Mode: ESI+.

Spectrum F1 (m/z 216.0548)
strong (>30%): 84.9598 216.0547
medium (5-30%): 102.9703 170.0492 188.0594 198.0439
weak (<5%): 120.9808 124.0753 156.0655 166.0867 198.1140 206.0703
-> Reads as calcium adduct ion (CaC7H14NO4+). Observed at 1.0 min.

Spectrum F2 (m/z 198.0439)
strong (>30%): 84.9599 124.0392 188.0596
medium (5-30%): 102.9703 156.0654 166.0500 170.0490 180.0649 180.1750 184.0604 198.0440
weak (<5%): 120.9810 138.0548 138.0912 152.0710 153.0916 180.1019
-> Reads as calcium adduct ion (CaC7H12NO3+). Observed at 1.0 min.

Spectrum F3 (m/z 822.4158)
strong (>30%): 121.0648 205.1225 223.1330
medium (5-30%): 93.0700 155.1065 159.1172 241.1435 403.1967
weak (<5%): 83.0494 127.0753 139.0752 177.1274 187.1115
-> Low-mass fragments fit 159.1172 C12H15+, 121.0648 C8H9O+, 93.0700 C7H9+. No confident formula. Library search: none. Observed at 1.5 min.

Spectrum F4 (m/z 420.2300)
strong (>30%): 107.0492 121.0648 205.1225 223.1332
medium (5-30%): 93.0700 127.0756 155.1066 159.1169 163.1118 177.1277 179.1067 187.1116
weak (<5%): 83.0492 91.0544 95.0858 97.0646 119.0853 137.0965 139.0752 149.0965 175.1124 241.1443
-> Low-mass fragments fit 163.1118 C11H15O+, 159.1169 C12H15+, 155.1066 C9H15O2+, 127.0756 C7H11O2+, 121.0648 C8H9O+, 107.0492 C7H7O+, 93.0700 C7H9+. Tentative formulas, best first: C23H35NO4P+ (100% of fragment height). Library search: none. Observed at 1.5 min.

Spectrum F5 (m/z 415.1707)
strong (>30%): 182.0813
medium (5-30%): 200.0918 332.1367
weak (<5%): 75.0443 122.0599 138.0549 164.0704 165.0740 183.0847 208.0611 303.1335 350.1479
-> Tentative formulas, best first: C18H27N2O9+ (91% of fragment height). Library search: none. Observed at 1.6 min.

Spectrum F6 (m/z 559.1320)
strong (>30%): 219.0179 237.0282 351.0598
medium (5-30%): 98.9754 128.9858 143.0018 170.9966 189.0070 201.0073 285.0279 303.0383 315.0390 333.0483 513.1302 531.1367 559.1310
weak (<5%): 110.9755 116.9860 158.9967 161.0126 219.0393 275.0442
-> Tentative formulas, best first: C25H27N4O7S2+ (94% of fragment height). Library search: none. Observed at 1.7 min.

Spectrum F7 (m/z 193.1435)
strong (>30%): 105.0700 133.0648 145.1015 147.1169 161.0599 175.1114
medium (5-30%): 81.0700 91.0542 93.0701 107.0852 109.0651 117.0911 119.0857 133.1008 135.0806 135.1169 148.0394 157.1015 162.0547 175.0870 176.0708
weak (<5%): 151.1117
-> Tentative composition C9H21O4+. This spectrum alone may not be enough to confirm it. Some main peaks are unassigned, so the spectrum may be mixed. Observed at 1.7 min.

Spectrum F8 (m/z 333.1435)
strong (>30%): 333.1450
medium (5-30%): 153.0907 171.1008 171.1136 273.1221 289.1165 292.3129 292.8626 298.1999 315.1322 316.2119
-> Tentative composition C17H21N2O5+. This ion alone may not settle the call. Observed at 1.8 min.

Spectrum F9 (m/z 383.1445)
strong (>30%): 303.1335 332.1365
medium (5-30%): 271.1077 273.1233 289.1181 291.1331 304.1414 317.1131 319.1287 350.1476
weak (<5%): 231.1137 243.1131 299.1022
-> Neutral losses: CH2O2 + H2O to 319.1287. Tentative formulas, best first: C17H23N2O8+ (95% of fragment height). The first would be C17H22N2O8 as [M+H]+. Under C17H23N2O8+: peaks explained: 319.1287 C16H19N2O5+, 317.1131 C16H17N2O5+, 303.1335 C16H19N2O4+, 291.1331 C15H19N2O4+, 289.1181 C15H17N2O4+, 273.1233 C15H17N2O3+, 271.1077 C15H15N2O3+, 231.1137 C13H15N2O2+. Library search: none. Observed at 1.8 min.

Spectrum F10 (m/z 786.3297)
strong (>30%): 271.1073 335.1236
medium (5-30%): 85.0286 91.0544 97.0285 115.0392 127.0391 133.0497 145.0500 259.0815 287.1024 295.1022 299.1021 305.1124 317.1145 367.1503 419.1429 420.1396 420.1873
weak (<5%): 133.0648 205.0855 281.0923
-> Low-mass fragments fit 127.0391 C6H7O3+, 115.0392 C5H7O3+, 97.0285 C5H5O2+, 91.0544 C7H7+, 85.0286 C4H5O2+. Often a marker: 91.0544 (benzyl or tropylium); isomers are possible. No confident formula. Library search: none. Observed at 1.9 min.

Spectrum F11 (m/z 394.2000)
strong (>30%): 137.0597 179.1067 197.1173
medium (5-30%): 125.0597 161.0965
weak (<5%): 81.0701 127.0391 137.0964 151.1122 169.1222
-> Low-mass fragments fit 125.0597 C7H9O2+. Tentative formulas, best first: C24H28NO4+ (96% of fragment height). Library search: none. Observed at 2.0 min.

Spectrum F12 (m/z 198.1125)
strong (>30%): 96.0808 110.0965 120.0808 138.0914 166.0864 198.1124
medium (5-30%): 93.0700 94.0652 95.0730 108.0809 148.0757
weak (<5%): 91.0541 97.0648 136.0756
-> Likely formula C10H15NO3 ([M+H]+, ion C10H16NO3+). Observed at 2.0 min.
Peak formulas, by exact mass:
- 198.1124 C10H16NO3+ (precursor)
- 166.0864 C9H12NO2+ (loss of CH4O)
- 148.0757 C9H10NO+ (loss of CH6O2)
- 138.0914 C8H12NO+ (loss of C2H4O2)
- 120.0808 C8H10N+ (loss of C2H6O3)
- 110.0965 C7H12N+ (loss of C3H4O3)
- 108.0809 C7H10N+ (loss of C3H6O3)
- 96.0808 C6H10N+
- 94.0652 C6H8N+
- 93.0700 C7H9+

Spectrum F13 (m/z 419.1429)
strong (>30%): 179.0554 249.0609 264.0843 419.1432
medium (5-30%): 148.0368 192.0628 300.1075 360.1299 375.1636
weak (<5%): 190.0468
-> Tentative formulas, best first: C18H24N2NaO8+ (92% of fragment height). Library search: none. Observed at 2.0 min.

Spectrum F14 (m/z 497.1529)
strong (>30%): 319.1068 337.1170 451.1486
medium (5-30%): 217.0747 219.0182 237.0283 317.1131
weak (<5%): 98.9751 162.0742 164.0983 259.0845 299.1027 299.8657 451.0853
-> Neutral losses: CH2O2 to 451.1486. Tentative formulas, best first: C21H29N4O6S2+ (97% of fragment height). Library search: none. Observed at 2.0 min.

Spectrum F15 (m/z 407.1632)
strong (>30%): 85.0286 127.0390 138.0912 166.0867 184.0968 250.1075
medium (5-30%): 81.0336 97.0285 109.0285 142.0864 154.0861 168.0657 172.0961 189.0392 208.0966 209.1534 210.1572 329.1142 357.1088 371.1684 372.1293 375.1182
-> Low-mass fragments fit 168.0657 C8H10NO3+, 142.0864 C7H12NO2+, 127.0390 C6H7O3+, 109.0285 C6H5O2+, 97.0285 C5H5O2+, 85.0286 C4H5O2+, 81.0336 C5H5O+. Tentative formulas, best first: C20H27N2O5S+ (79% of fragment height). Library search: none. Observed at 2.1 min.

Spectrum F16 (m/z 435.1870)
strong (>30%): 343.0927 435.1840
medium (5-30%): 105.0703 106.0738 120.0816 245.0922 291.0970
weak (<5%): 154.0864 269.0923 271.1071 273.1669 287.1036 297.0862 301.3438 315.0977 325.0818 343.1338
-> Low-mass fragments fit 120.0816 C8H10N+, 105.0703 C8H9+. No confident formula. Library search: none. Observed at 2.1 min.

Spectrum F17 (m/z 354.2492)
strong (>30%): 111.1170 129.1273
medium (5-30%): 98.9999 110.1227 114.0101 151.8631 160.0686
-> Low-mass fragments fit 111.1170 C8H15+. Tentative formulas, best first: C16H36NO7+ (66% of fragment height). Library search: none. Observed at 2.1 min.

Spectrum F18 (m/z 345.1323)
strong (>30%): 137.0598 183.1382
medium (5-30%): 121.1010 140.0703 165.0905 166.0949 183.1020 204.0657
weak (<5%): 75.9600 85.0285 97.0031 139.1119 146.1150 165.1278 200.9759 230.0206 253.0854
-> Tentative composition C19H21O6+. This scan alone may not settle the call. Observed at 2.1 min.
Peak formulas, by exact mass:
- 253.0854 C16H13O3+ (loss of C3H8O3)
- 183.1020 C10H15O3+
- 165.1278 C11H17O+
- 165.0905 C10H13O2+
- 139.1119 C9H15O+
- 137.0598 C8H9O2+
- 121.1010 C9H13+

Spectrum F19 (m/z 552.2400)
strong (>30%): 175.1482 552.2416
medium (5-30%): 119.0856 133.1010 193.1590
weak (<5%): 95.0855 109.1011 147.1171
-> Low-mass fragments fit 133.1010 C10H13+, 119.0856 C9H11+. Tentative formulas, best first: C34H34NO6+ (100% of fragment height). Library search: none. Observed at 2.1 min.

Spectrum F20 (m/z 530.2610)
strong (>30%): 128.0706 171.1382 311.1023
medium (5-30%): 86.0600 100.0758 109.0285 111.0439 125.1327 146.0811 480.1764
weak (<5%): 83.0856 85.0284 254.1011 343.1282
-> Tentative composition C26H36N5O7+. Observed at 2.2 min.
Peak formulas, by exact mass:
- 311.1023 C17H15N2O4+
- 171.1382 C10H19O2+
- 146.0811 C6H12NO3+
- 128.0706 C6H10NO2+
- 125.1327 C9H17+
- 111.0439 C6H7O2+
- 109.0285 C6H5O2+
- 100.0758 C5H10NO+
- 86.0600 C4H8NO+

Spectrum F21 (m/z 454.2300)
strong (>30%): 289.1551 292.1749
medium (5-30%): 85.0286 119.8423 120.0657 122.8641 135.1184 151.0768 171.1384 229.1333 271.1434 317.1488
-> Tentative composition C19H36NO11+. This scan alone may not settle the call. Observed at 2.2 min.
Peak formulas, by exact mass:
- 292.1749 C13H26NO6+
- 171.1384 C10H19O2+
- 120.0657 C4H10NO3+
- 85.0286 C4H5O2+

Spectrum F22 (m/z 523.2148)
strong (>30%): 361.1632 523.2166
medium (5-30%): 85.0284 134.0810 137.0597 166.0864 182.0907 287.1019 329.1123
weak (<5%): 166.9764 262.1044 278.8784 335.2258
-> Neutral losses: C6H10O5 to 361.1632. Low-mass fragments fit 134.0810 C5H12NO3+, 85.0284 C4H5O2+. No confident formula. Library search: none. Observed at 2.3 min.

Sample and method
Organism: Cucumis melo
Acquired on: q-exactive
Material: leaf
Time: 45 days plant
Treatment: untreated seeds (control)
Dataset: Bacterized plants 2 - control and 3610
MassIVE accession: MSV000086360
